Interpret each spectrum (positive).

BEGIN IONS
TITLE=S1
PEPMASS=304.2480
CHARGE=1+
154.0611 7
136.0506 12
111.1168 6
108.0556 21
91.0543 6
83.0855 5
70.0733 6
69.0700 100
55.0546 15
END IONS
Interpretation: Tentatively 2,2,4-Trimethyl-1,3-pentadienol diisobutyrate, CC(C)C(=O)OCC(C)(C)C(OC(=O)C(C)C)C(C)C or a related isomer (C16H30O4, [M+NH4]+). Class: Carboxylic acids and derivatives. (p = 0.59). tR 9.2 min.
Possible structures for C16H30O4 [M+NH4]+ (probability): 2,2,4-Trimethyl-1,3-pentadienol diisobutyrate, CC(C)C(=O)OCC(C)(C)C(OC(=O)C(C)C)C(C)C, p=0.32 | (3-butanoyloxy-2,2,4-trimethylpentyl) butanoate, CCCC(=O)OCC(C)(C)C(OC(=O)CCC)C(C)C, p=0.04 | 2,4,4-trimethylpentane-1,3-diyl bis(2-methylpropanoate), CC(C)C(=O)OCC(C)C(OC(=O)C(C)C)C(C)(C)C, p=0.03 | none of these, p=0.61
Peak assignments: 55.0546: C4H7+ | 69.0700: C5H9+ | 83.0855: C6H11+ | 91.0543: C7H7+ | 111.1168: C8H15+

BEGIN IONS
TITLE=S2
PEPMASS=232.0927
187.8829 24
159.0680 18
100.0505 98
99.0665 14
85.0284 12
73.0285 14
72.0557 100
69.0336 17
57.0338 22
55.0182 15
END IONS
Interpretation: Ranked ion formulas (unconfirmed): C8H14N3O5+ (73% of fragment height). If right, neutral C8H13N3O5, [M+H]+. Under C8H14N3O5+: peaks explained: 100.0505 C3H6N3O+, 85.0284 C4H5O2+, 73.0285 C3H5O2+, 69.0336 C4H5O+, 57.0338 C3H5O+, 55.0182 C3H3O+. Losses from the precursor: C5H8O4 to 100.0505. tR 8.8 min.

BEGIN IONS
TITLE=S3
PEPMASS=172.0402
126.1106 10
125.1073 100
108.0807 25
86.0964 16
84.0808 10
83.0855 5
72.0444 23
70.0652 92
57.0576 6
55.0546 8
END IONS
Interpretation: Ion formula C5H11NNaO2S+; adduct and structure open. Another ion of the same compound would help confirm this. Much of the strong signal is not assigned to this ion. tR 8.9 min.

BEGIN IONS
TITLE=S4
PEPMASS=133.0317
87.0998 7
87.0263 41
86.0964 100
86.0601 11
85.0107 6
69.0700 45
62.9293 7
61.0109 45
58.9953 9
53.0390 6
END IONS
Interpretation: Losses from the precursor: CH2O2 to 87.0263. Fragments with one fitting formula: 69.0700 C5H9+, 53.0390 C4H5+. tR 9.0 min.

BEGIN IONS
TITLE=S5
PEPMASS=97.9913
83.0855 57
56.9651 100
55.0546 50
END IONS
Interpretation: Unknown. tR 9.2 min.

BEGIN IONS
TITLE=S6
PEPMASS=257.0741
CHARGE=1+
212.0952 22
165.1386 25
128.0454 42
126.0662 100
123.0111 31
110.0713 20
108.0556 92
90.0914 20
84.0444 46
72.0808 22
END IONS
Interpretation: Fragments with one fitting formula: 126.0662 C5H8N3O+, 110.0713 C5H8N3+, 108.0556 C5H6N3+, 90.0914 C4H12NO+, 84.0444 C4H6NO+, 72.0808 C4H10N+. Often a marker: 110.0713 (histidine immonium), 84.0444 (glutamate or glutamine fragment); isomers are possible. tR 9.1 min.

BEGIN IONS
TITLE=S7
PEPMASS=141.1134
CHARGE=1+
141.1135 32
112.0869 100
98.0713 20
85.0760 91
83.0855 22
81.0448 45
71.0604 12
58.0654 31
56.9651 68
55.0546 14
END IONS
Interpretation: C6H13N4+; most likely C6H12N4 as [M+H]+. No structure assigned. (p = 0.78). tR 9.1 min.
Possible structures for C6H12N4 [M+H]+ (probability): Methenamine, C1N2CN3CN1CN(C2)C3, p=0.28 | 1,3,5,7-tetrazatricyclo[5.1.1.13,5]decane, C1N2CN1CN1CN(C1)C2, p=0.17 | 1,2,3,4,5,6,7,8-octahydropyrazino[2,3-b]pyrazine, C1CNC2=C(N1)NCCN2, p=0.09 | none of these, p=0.46
Peak assignments: 55.0546: C4H7+ loss of C2H6N4 | 58.0654: C3H8N+ loss of C3H5N3 | 71.0604: C3H7N2+ loss of C3H6N2 | 81.0448: C4H5N2+ loss of C2H8N2 | 85.0760: C4H9N2+ loss of C2H4N2 | 98.0713: C4H8N3+ loss of C2H5N | 112.0869: C5H10N3+ loss of CH3N | 141.1135: C6H13N4+ precursor

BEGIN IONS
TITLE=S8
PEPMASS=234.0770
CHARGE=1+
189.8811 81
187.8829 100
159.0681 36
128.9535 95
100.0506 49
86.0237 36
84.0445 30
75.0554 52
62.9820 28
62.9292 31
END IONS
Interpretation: Ion formula C7H17NNaO4S+; adduct and structure open. Another ion of the same compound would help confirm this. tR 9.2 min.

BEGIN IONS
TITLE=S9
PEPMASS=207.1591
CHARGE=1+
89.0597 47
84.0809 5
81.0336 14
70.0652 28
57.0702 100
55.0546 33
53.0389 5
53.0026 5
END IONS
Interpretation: Fragments with one fitting formula: 89.0597 C4H9O2+, 84.0809 C5H10N+, 70.0652 C4H8N+, 57.0702 C4H9+. Often a marker: 89.0597 (polyethylene glycol unit), 70.0652 (proline immonium); isomers are possible. tR 9.2 min.

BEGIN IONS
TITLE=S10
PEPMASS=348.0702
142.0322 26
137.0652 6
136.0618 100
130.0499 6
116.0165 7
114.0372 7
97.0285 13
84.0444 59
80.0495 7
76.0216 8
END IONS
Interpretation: Tentatively adenosine 5'-monophosphate, Nc1ncnc2c1ncn2C1OC(COP(=O)(O)O)C(O)C1O or a related isomer (C10H14N5O7P, [M+H]+). (p = 0.57). tR 9.0 min.
Possible structures for C10H14N5O7P [M+H]+ (probability): 2'-Adenylic acid, Nc1ncnc2c1ncn2C1OC(CO)C(O)C1OP(=O)(O)O, p=0.22 | adenosine 5'-monophosphate, Nc1ncnc2c1ncn2C1OC(COP(=O)(O)O)C(O)C1O, p=0.13 | Alpha-adenosine monophosphate, Nc1ncnc2ncn(C3OC(COP(=O)(O)O)C(O)C3O)c12, p=0.10 | N=c1ncn(C2OC(COP(=O)(O)O)C(O)C2O)c2nc[nH]c12, p=0.07 | 3'-AMP, Nc1ncnc2c1ncn2C1OC(CO)C(OP(=O)(O)O)C1O, p=0.05 | none of these, p=0.43
Peak assignments: 80.0495: C5H6N+ | 84.0444: C4H6NO+ | 97.0285: C5H5O2+ | 130.0499: C5H8NO3+ | 136.0618: C5H6N5+

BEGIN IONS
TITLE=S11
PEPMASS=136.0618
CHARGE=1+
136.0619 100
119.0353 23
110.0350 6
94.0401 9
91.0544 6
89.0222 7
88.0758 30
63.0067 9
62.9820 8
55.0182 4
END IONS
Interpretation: Ion formula C5H6N5+; adduct and structure open. tR 9.0 min.

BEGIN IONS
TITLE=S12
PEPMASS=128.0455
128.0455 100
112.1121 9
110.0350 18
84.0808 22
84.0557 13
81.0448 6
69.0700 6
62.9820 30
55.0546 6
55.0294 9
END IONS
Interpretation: Best ion formula, uncertain: C4H6N3O2+. tR 8.9 min.

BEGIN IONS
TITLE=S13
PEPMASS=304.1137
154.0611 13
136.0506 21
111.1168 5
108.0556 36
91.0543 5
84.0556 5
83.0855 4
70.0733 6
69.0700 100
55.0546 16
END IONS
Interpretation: Best ion formula, uncertain: C11H18N3O7+. The call may need more than this one scan. (p = 0.72). tR 9.3 min.
Possible structures for C11H17N3O7 [M+H]+ (probability): CC(=O)NC(CCC(N)=O)C(=O)NC(CC(=O)O)C(=O)O (in silico), p=0.10 | CC(=O)NC(=O)CCC(N)C(=O)NC(CC(=O)O)C(=O)O (in silico), p=0.03 | none of these, p=0.87
Peak assignments: 55.0546: C4H7+ | 69.0700: C5H9+ | 83.0855: C6H11+ | 84.0556: C3H6N3+ | 91.0543: C7H7+ | 108.0556: C5H6N3+ | 111.1168: C8H15+ | 136.0506: C6H6N3O+ | 154.0611: C6H8N3O2+

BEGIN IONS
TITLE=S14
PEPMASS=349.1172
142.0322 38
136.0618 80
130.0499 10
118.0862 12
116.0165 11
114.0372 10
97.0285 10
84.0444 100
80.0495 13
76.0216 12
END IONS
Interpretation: Fragments with one fitting formula: 136.0618 C5H6N5+, 130.0499 C5H8NO3+, 118.0862 C5H12NO2+, 97.0285 C5H5O2+, 84.0444 C4H6NO+, 80.0495 C5H6N+. Often a marker: 136.0618 (protonated adenine), 84.0444 (glutamate or glutamine fragment); isomers are possible. tR 9.0 min.

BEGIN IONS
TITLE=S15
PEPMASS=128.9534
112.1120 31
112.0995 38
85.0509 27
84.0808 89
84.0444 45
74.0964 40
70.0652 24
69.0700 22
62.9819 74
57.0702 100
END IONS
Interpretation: Unassigned. tR 9.3 min.

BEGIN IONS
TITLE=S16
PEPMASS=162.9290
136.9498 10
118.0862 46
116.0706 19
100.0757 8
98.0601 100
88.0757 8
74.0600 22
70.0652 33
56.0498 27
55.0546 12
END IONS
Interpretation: No annotation. tR 9.1 min.

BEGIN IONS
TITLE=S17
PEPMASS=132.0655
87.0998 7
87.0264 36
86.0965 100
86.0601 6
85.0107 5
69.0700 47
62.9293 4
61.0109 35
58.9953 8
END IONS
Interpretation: Best ion formula, uncertain: C5H10NO3+. Much of the strong signal is not assigned to this ion. tR 9.0 min.

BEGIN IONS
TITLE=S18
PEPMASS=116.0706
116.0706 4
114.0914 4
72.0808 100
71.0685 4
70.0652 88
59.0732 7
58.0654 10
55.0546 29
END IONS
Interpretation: Tentatively Proline, O=C(O)C1CCCN1 (C5H9NO2, [M+H]+). (p = 0.67). tR 9.3 min.
Possible structures for C5H9NO2 [M+H]+ (probability): Proline, O=C(O)C1CCCN1, p=0.67 | 2-imino-3-methylbutanoic acid, CC(C)C(=N)C(=O)O, p=0.04 | 2-(prop-1-enylamino)acetic acid, CC=CNCC(=O)O, p=0.03 | none of these, p=0.26
Peak assignments: 55.0546: C4H7+ loss of CH3NO2 | 58.0654: C3H8N+ loss of C2H2O2 | 70.0652: C4H8N+ loss of CH2O2 | 72.0808: C4H10N+ loss of CO2 | 116.0706: C5H10NO2+ precursor

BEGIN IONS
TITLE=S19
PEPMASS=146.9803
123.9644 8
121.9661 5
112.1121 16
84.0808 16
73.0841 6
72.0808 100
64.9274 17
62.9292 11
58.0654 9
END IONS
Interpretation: Not annotated. tR 9.3 min.

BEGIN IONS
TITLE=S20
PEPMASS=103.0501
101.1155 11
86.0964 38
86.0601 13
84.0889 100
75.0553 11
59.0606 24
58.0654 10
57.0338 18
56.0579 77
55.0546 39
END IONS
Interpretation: C3H7N2O2+; most likely C3H6N2O2 as [M+H]+. No structure assigned. Much of the strong signal is not assigned to this ion. tR 9.2 min.

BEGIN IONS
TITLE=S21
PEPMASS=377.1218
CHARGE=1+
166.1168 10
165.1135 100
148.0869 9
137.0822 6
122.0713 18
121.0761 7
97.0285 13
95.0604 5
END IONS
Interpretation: Ranked ion formulas (unconfirmed): C18H16F3N4O2+ (94% of fragment height). Fragments with one fitting formula: 165.1135 C8H13N4+, 148.0869 C8H10N3+, 137.0822 C6H9N4+, 122.0713 C6H8N3+, 121.0761 C7H9N2+, 97.0285 C5H5O2+, 95.0604 C5H7N2+. tR 9.0 min.

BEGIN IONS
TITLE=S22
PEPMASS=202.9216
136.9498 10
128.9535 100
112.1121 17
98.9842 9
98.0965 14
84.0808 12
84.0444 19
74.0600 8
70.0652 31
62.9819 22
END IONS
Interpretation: No confident match or formula. tR 9.1 min.

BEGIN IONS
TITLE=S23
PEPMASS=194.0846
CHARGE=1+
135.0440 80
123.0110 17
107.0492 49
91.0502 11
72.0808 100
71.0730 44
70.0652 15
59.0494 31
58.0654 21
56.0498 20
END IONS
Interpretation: Best ion formula, uncertain: C7H16NO3S+. (p = 0.85). tR 9.0 min.
Peak assignments: 56.0498: C3H6N+ | 58.0654: C3H8N+ | 59.0494: C3H7O+ | 70.0652: C4H8N+ | 72.0808: C4H10N+ | 107.0492: C7H7O+ loss of H9NO2S | 123.0110: C3H7O3S+ loss of C4H9N

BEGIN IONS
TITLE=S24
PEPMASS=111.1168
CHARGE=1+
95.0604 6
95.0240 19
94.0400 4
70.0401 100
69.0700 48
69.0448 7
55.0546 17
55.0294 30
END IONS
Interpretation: Ion formula C8H15+; adduct and structure open. Much of the strong signal is not assigned to this ion. tR 9.0 min.

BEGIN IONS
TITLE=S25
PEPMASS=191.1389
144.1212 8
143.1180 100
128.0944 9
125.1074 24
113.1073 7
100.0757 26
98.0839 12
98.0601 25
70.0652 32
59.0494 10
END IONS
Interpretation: C8H19N2O3+; most likely C8H18N2O3 as [M+H]+. No structure assigned. (p = 0.78). tR 8.8 min.
Possible structures for C8H18N2O3 [M+H]+ (probability): [O-][N+]1(CCO)CCN(CCO)CC1 (in silico), p=0.11 | none of these, p=0.89
Peak assignments: 59.0494: C3H7O+ | 70.0652: C4H8N+ | 98.0601: C5H8NO+ loss of C3H11NO2 | 100.0757: C5H10NO+ loss of C3H9NO2 | 113.1073: C6H13N2+ loss of C2H6O3 | 125.1074: C7H13N2+ loss of CH6O3 | 143.1180: C7H15N2O+ loss of CH4O2

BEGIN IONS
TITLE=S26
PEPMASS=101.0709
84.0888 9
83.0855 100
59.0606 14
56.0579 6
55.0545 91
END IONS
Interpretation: Best ion formula, uncertain: C4H9N2O+. tR 8.9 min.

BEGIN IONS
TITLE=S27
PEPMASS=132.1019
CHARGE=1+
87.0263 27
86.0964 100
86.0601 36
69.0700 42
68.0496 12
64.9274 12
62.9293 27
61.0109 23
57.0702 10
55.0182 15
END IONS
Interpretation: C6H14NO2+; most likely C6H13NO2 as [M+H]+. No structure assigned. (p = 0.90). tR 9.1 min.
Peak assignments: 55.0182: C3H3O+ loss of C3H11NO | 57.0702: C4H9+ loss of C2H5NO2 | 68.0496: C4H6N+ loss of C2H8O2 | 69.0700: C5H9+ loss of CH5NO2 | 86.0601: C4H8NO+ loss of C2H6O | 86.0964: C5H12N+ loss of CH2O2

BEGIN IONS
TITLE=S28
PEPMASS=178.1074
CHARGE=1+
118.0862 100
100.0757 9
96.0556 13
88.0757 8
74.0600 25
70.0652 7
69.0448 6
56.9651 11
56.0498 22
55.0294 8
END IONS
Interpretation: Tentatively 3-[bis(2-hydroxyethyl)amino]propanoic acid, O=C(O)CCN(CCO)CCO (C7H15NO4, [M+H]+). Class: Carboxylic acids and derivatives. (p = 0.70). tR 9.0 min.
Possible structures for C7H15NO4 [M+H]+ (probability): 3-[bis(2-hydroxyethyl)amino]propanoic acid, O=C(O)CCN(CCO)CCO, p=0.70 | none of these, p=0.30
Peak assignments: 56.0498: C3H6N+ | 70.0652: C4H8N+ | 74.0600: C3H8NO+ | 88.0757: C4H10NO+ loss of C3H6O3 | 100.0757: C5H10NO+ loss of C2H6O3 | 118.0862: C5H12NO2+ loss of C2H4O2

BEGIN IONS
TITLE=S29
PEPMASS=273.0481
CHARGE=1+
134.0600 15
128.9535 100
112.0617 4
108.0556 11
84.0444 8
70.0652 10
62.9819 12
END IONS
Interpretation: Fragments with one fitting formula: 108.0556 C5H6N3+, 84.0444 C4H6NO+, 70.0652 C4H8N+. tR 9.2 min.

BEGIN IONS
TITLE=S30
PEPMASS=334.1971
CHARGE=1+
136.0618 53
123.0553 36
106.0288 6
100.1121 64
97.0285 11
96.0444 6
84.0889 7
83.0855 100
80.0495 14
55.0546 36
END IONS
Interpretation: Fragments with one fitting formula: 136.0618 C5H6N5+, 123.0553 C6H7N2O+, 100.1121 C6H14N+, 97.0285 C5H5O2+, 96.0444 C5H6NO+, 83.0855 C6H11+, 80.0495 C5H6N+, 55.0546 C4H7+. Often a marker: 136.0618 (protonated adenine); isomers are possible. tR 9.2 min.

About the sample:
Organism: Escherichia coli
Mass spectrometer: Exactive (Thermo Scientific)
Preparation in this study: Extraction with chloroform:methanol:water (1:3:1) for HILIC (ZIC-pHILIC) or 2:1 chloroform:methanol for lipids (C30 reverse phase); UltiMate 3000 RSLC coupled to Exactive Orbitrap.
Data set: MetaboLights MTBLS464 - GNPS Untargeted Metabolomics To Ascertain Antibiotic Modes of Action
Repository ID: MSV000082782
